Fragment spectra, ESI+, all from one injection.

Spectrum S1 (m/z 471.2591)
strong (>30%): 125.0961 [C8H13O+] 135.1169 [C10H15+] 163.1104 227.1278 [C12H19O4+] 245.1396
medium (5-30%): 95.0855 [C7H11+] 97.1012 [C7H13+] 107.0861 [C8H11+] 111.0792 121.1012 [C9H13+] 135.0791 145.1021 171.1004 [C9H15O3+] 181.1228 [C11H17O2+] 189.1113 [C9H17O4+] 209.1167 [C12H17O3+] 228.1298 245.0692 283.1546 [C15H23O5+ (loss of C9H16O4)] 453.2522 469.2402 469.2909
Result: C24H39O9+; most likely C24H38O9 as [M+H]+. No structure assigned. Elutes at 354 s.

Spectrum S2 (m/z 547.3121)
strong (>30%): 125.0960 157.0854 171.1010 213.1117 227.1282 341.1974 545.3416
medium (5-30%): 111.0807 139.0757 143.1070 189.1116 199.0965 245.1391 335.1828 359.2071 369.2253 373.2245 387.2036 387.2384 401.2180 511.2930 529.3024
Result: Precursor loses H2O to 529.3024. Fragments with one fitting formula: 143.1070 C8H15O2+, 139.0757 C8H11O2+, 125.0960 C8H13O+, 111.0807 C7H11O+. Formula: undetermined. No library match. Elutes at 354 s.

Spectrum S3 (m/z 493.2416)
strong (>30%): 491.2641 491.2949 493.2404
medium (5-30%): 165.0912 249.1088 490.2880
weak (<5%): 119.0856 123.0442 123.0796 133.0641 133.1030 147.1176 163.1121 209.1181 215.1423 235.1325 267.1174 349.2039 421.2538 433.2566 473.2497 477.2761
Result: Ion formula probably C24H38NaO9+. A better scan would help confirm this. Elutes at 355 s.

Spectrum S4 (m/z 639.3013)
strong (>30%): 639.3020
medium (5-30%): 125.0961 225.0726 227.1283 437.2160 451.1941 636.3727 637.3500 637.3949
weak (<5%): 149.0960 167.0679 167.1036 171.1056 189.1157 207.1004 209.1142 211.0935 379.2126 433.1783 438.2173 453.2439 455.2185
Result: Fragments with one fitting formula: 149.0960 C10H13O+, 125.0961 C8H13O+. Formula: undetermined. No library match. Elutes at 355 s.

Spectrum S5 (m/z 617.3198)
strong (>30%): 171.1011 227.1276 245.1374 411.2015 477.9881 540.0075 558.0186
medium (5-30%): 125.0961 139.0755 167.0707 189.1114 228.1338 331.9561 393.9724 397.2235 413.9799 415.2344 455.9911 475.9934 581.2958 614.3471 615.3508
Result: Fragments with one fitting formula: 167.0707 C9H11O3+, 125.0961 C8H13O+. Formula: undetermined. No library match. Elutes at 356 s.

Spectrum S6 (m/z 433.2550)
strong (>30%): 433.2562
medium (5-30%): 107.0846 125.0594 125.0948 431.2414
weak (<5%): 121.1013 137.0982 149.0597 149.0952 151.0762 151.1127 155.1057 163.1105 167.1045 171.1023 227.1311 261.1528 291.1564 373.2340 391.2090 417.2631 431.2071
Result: Precursor loses C3H6 to 391.2090, C2H4O2 to 373.2340. Fragments with one fitting formula: 125.0594 C7H9O2+, 121.1013 C9H13+, 107.0846 C8H11+. Formula: undetermined. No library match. Elutes at 357 s.

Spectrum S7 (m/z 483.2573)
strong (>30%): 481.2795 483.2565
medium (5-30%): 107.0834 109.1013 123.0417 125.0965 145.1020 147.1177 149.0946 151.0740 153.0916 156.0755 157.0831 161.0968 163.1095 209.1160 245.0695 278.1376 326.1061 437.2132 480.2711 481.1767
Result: Fragments with one fitting formula: 125.0965 C8H13O+, 109.1013 C8H13+. Formula: undetermined. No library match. Elutes at 357 s.

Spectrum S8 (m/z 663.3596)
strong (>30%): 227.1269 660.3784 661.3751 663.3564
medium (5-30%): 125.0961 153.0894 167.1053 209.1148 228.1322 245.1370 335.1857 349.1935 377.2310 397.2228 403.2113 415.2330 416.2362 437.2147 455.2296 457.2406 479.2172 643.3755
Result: Fragments with one fitting formula: 125.0961 C8H13O+. Formula: undetermined. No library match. Elutes at 358 s.

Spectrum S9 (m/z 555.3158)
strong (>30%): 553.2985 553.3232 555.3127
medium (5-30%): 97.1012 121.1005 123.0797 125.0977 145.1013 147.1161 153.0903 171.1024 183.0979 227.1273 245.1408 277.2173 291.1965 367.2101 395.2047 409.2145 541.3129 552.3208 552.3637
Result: Fragments with one fitting formula: 147.1161 C11H15+, 145.1013 C11H13+, 121.1005 C9H13+, 97.1012 C7H13+. Formula: undetermined. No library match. Elutes at 359 s.

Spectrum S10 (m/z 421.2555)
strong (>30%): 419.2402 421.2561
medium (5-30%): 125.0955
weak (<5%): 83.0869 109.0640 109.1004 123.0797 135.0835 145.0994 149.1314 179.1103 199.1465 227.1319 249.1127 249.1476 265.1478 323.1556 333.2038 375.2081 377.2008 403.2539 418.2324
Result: Ion formula probably C22H38NaO6+. Elutes at 360 s.

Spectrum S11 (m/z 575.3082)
strong (>30%): 125.0957 [C8H13O+] 171.1011 [C9H15O3+] 213.1121 [C11H17O4+] 227.1270 [C12H19O4+]
medium (5-30%): 97.1013 [C7H13+] 125.0586 [C7H9O2+] 143.0697 [C7H11O3+] 153.0903 [C9H13O2+] 157.0862 [C8H13O3+] 189.1120 [C9H17O4+] 199.0965 [C10H15O4+] 228.1302 245.1377 [C12H21O5+] 369.1898 [C19H29O7+] 383.2053 [C20H31O7+ (loss of C8H16O5)] 387.2018 [C19H31O8+ (loss of C9H16O4)] 397.2209 [C21H33O7+ (loss of C7H14O5)] 401.2173 [C20H33O8+ (loss of C8H14O4)] 415.2331 [C21H35O8+ (loss of C7H12O4)] 539.2869 [C28H43O10+ (loss of 2 H2O)] 557.2920 573.3082
Result: Ion formula probably C28H47O12+. Elutes at 361 s.

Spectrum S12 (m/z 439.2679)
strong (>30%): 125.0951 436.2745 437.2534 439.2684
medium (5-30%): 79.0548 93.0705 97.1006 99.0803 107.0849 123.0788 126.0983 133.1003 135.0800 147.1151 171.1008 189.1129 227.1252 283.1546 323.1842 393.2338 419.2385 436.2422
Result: Fragments with one fitting formula: 133.1003 C10H13+, 107.0849 C8H11+, 99.0803 C6H11O+, 97.1006 C7H13+, 93.0705 C7H9+, 79.0548 C6H7+. Formula: undetermined. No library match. Elutes at 362 s.

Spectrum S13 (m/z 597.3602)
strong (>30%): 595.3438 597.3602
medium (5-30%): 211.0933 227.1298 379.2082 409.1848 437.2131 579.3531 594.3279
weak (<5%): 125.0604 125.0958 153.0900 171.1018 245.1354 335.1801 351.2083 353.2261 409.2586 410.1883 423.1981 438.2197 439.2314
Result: Fragments with one fitting formula: 171.1018 C9H15O3+, 125.0958 C8H13O+. Formula: undetermined. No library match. Elutes at 363 s.

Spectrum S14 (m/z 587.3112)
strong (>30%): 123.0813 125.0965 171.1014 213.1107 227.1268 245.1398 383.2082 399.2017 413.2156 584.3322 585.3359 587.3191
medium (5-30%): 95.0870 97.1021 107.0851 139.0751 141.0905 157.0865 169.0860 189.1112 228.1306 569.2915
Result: Fragments with one fitting formula: 171.1014 C9H15O3+, 125.0965 C8H13O+, 107.0851 C8H11+. Formula: undetermined. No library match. Elutes at 364 s.

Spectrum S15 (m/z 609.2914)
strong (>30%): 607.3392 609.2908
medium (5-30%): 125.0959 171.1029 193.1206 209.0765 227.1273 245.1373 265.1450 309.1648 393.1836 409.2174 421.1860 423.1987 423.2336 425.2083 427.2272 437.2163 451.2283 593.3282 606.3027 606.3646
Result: Fragments with one fitting formula: 125.0959 C8H13O+. Formula: undetermined. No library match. Elutes at 365 s.

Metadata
Organism: Homo sapiens
Acquired on: maXis
Study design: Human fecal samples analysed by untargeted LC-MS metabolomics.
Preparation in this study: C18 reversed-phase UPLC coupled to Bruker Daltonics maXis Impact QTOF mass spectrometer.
Sample metadata: material: feces; method: C18 reversed-phase UPLC, Bruker maXis Impact QTOF
Dataset: ONR - Human- QTOF
Repository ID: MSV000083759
